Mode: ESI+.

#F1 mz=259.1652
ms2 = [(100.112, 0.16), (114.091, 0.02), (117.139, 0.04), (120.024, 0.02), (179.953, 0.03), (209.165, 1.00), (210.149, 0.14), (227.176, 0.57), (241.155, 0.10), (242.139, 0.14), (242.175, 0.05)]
Likely formula C12H22N2O4 ([M+H]+, ion C12H23N2O4+). Elutes at 16.8 min.

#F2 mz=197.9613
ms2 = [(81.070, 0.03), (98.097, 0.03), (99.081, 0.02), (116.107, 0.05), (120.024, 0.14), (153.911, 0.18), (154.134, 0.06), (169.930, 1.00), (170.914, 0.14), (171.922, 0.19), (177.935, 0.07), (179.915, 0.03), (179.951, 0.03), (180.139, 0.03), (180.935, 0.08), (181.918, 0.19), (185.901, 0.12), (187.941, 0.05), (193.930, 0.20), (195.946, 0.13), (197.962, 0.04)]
Reads as inorganic or metal-containing ion. Elutes at 16.8 min.

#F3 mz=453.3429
ms2 = [(209.165, 0.12, "C12H21N2O+"), (210.149, 0.04), (226.191, 0.06, "C12H24N3O+"), (336.228, 0.13, "C18H30N3O3+"), (417.323, 0.03), (435.333, 1.00, "C24H43N4O3+ (loss of H2O)")]
[M+H]+ of C24H44N4O4; best candidate, uncertain: O=C1CCCCC(=O)NCCCCCCNC(=O)CCCCC(=O)NCCCCCCN1. Class: Lactams. Elutes at 16.9 min.
Structure candidates for C24H44N4O4 [M+H]+, most likely first: O=C1CCCCC(=O)NCCCCCCNC(=O)CCCCC(=O)NCCCCCCN1 (64%); O=C1CCCCCNC(=O)CCCCCNC(=O)CCCCCNC(=O)CCCCCN1 (8%); not listed (28%)

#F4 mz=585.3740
ms2 = [(202.107, 0.22, "C9H16NO4+"), (284.186, 0.48, "C15H26NO4+"), (302.196, 0.22, "C15H28NO5+"), (385.270, 0.44, "C20H37N2O5+"), (402.212, 0.42, "C19H32NO8+"), (424.307, 0.02), (467.348, 0.63, "C26H47N2O5+"), (485.359, 1.00, "C26H49N2O6+"), (524.322, 0.05, "C28H46NO8+ (loss of C2H7NO)")]
Ion formula probably C30H53N2O9+. Elutes at 17.0 min.

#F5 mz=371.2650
ms2 = [(227.176, 0.04), (244.202, 0.10, "C12H26N3O2+"), (255.170, 0.02), (336.228, 0.07, "C18H30N3O3+ (loss of H2O + NH3)"), (337.212, 0.26), (353.255, 0.06, "C18H33N4O3+ (loss of H2O)"), (354.239, 1.00, "C18H32N3O4+ (loss of NH3)"), (355.070, 0.11)]
[M+H]+ of C18H34N4O4; a weak lead is N'-[6-[(6-amino-6-oxohexanoyl)amino]hexyl]hexanediamide, NC(=O)CCCCC(=O)NCCCCCCNC(=O)CCCCC(N)=O or something close to it. Elutes at 17.6 min.
Structure candidates for C18H34N4O4 [M+H]+, most likely first: N'-[6-[(6-amino-6-oxohexanoyl)amino]hexyl]hexanediamide, NC(=O)CCCCC(=O)NCCCCCCNC(=O)CCCCC(N)=O (39%); not listed (61%)

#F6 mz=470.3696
ms2 = [(209.165, 0.24, "C12H21N2O+"), (210.149, 0.15, "C12H20NO2+"), (210.168, 0.09), (211.152, 0.06), (226.191, 0.07, "C12H24N3O+"), (227.175, 0.08, "C12H23N2O2+"), (227.195, 0.03), (228.179, 0.02), (244.202, 0.28, "C12H26N3O2+"), (245.206, 0.09), (336.228, 0.17, "C20H32O4+•"), (337.213, 0.19), (337.230, 0.12), (338.216, 0.12), (343.307, 0.31, "C18H39N4O2+"), (344.310, 0.22), (354.239, 0.11, "C18H32N3O4+"), (355.242, 0.07), (417.321, 0.02), (418.326, 0.03), (435.333, 0.32, "C24H43N4O3+ (loss of H2O + NH3)"), (436.337, 0.35), (452.360, 0.29, "C24H46N5O3+ (loss of H2O)"), (453.343, 0.84, "C24H45N4O4+ (loss of NH3)"), (454.347, 1.00)]
Likely formula C24H47N5O4 ([M+H]+, ion C24H48N5O4+). Elutes at 17.6 min.

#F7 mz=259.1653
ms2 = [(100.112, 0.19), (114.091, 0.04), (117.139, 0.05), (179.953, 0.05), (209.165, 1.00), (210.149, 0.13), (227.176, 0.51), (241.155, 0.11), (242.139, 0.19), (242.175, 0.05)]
Likely formula C12H22N2O4 ([M+H]+, ion C12H23N2O4+). Elutes at 17.8 min.

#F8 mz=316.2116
ms2 = [(115.039, 0.04, "C5H7O3+"), (120.024, 0.07), (123.117, 0.26, "C9H15+"), (128.107, 0.03), (136.006, 0.02), (159.066, 0.02), (176.092, 0.15, "C7H14NO4+"), (184.170, 0.16, "C11H22NO+"), (216.123, 1.00, "C10H18NO4+"), (255.159, 0.11, "C14H23O4+ (loss of C2H7NO)"), (260.150, 0.06, "C12H22NO5+ (loss of C4H8)"), (271.874, 0.03), (298.885, 0.07), (299.197, 0.03)]
[M+H]+ of C16H29NO5; a weak lead is COC(=O)CCC(=O)OCCN1C(C)(C)CC(O)CC1(C)C or something close to it. Elutes at 18.8 min.
Structure candidates for C16H29NO5 [M+H]+, most likely first: COC(=O)CCC(=O)OCCN1C(C)(C)CC(O)CC1(C)C (36%); C=C(CC(=O)OC)OOCCN1C(C)(C)CC(O)CC1(C)C (6%); COC(=O)CCC(=O)OCCN1C(C)(C)CCC(O)C1(C)C (3%); not listed (55%)

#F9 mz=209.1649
ms2 = [(60.917, 0.06), (64.093, 0.06), (69.091, 0.06), (71.891, 0.07), (72.946, 0.06), (80.876, 0.06), (82.065, 0.07, "C5H8N+"), (84.081, 0.46, "C5H10N+"), (95.854, 0.06), (98.096, 0.26, "C6H12N+"), (100.112, 1.00, "C6H14N+"), (100.865, 0.07), (101.115, 0.61), (109.847, 0.07), (110.060, 0.12, "C6H8NO+ (loss of C6H13N)"), (120.024, 0.32), (126.091, 0.12, "C7H12NO+ (loss of C5H9N)"), (127.087, 0.50, "C6H11N2O+ (loss of C6H10)"), (128.090, 0.27), (139.087, 0.65, "C7H11N2O+ (loss of C5H10)"), (140.090, 0.74), (148.826, 0.06), (166.159, 0.16, "C11H20N+ (loss of HNCO)"), (182.154, 0.20, "C11H20NO+ (loss of HCN)"), (192.138, 0.40, "C12H18NO+ (loss of NH3)"), (193.142, 0.19), (205.209, 0.07), (209.165, 0.70, "precursor")]
Ion formula probably C12H21N2O+. Elutes at 18.8 min.

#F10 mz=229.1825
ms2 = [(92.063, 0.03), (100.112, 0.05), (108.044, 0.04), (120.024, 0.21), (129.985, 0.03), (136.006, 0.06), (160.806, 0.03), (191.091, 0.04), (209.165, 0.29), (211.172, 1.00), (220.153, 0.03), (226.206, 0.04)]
Neutral losses: H2O to 211.172. Elutes at 18.8 min.

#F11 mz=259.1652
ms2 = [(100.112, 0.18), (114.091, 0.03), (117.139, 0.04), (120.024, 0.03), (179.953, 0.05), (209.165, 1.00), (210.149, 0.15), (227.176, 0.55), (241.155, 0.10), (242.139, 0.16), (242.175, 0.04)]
Likely formula C12H22N2O4 ([M+H]+, ion C12H23N2O4+). Elutes at 18.9 min.

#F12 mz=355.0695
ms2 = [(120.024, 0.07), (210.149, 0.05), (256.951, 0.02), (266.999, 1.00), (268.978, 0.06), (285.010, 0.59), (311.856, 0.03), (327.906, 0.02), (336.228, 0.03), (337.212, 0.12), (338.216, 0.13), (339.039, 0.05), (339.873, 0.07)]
Reads as siloxane background ion. Elutes at 19.0 min.

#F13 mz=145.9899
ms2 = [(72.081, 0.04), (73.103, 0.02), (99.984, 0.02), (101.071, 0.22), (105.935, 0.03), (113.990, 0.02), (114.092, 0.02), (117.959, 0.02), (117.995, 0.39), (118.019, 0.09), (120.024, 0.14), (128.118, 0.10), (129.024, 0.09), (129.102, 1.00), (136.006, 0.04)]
Neutral losses: CO to 117.995. Elutes at 19.2 min.

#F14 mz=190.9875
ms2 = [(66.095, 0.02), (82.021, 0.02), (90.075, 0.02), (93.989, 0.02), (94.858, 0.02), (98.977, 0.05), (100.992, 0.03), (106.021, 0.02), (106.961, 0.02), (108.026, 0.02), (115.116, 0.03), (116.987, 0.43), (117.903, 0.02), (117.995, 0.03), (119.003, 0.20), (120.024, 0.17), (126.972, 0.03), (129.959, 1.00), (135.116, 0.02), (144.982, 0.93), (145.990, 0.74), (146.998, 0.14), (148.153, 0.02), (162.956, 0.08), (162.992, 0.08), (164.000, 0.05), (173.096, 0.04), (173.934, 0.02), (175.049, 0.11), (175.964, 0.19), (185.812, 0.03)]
Likely iron adduct ion: FeC4H9NO4+. Elutes at 20.6 min.

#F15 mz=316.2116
ms2 = [(115.039, 0.06, "C5H7O3+"), (119.974, 0.02), (120.024, 0.09), (123.117, 0.30, "C9H15+"), (128.107, 0.03), (133.050, 0.02), (136.005, 0.03), (159.065, 0.03), (176.092, 0.16, "C7H14NO4+"), (184.170, 0.17, "C11H22NO+"), (216.123, 1.00, "C10H18NO4+"), (255.159, 0.12, "C14H23O4+ (loss of C2H7NO)"), (260.150, 0.08, "C12H22NO5+ (loss of C4H8)"), (271.874, 0.04), (298.176, 0.04), (298.885, 0.10)]
[M+H]+ of C16H29NO5; a weak lead is COC(=O)CCC(=O)OCCN1C(C)(C)CC(O)CC1(C)C or something close to it. Elutes at 21.0 min.
Structure candidates for C16H29NO5 [M+H]+, most likely first: COC(=O)CCC(=O)OCCN1C(C)(C)CC(O)CC1(C)C (42%); C=C(CC(=O)OC)OOCCN1C(C)(C)CC(O)CC1(C)C (15%); COC(=O)CCC(=O)OCCN1C(C)(C)CCC(O)C1(C)C (4%); not listed (39%)

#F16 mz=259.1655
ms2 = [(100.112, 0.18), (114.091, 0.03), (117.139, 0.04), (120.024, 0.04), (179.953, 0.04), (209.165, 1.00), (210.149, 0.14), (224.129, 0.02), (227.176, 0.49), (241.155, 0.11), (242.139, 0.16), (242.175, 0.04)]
Likely formula C12H22N2O4 ([M+H]+, ion C12H23N2O4+). Elutes at 21.1 min.

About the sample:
Source given for the study: environmental samples
Mass spectrometer: LTQ Orbitrap Velos Pro
Study design: Stream water from hydraulic-fracturing-impacted and unimpacted streams was amended with the biocide DBNPA and incubated in microcosms. The study looks for DBNPA degradation products and brominated by-products over time in biotic and abiotic microcosms.
Preparation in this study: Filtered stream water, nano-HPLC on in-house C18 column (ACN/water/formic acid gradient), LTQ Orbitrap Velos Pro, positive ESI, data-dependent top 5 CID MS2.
Treatment: DBNPA biocide
Health: hydraulic fracturing unimpacted
Material: stream water
Setting: East Elk stream
Time: day 7
Microcosm type: biotic
Title: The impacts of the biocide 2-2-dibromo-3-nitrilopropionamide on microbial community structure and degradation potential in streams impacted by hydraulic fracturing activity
